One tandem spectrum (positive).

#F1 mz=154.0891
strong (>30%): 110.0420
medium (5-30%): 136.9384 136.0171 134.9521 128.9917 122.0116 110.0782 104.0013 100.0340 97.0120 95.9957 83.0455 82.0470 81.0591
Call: Formula: undetermined. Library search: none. Eluted at 0.6 min.

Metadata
Source: Mus musculus
Instrument: impact
Material: ear tissue, lesion site or matched center
Time: 8 weeks post-infection
Treatment: Leishmania major infection
Extract: aqueous (50% methanol)
Project: Leishmania major ear infection Apr 2017
Accession: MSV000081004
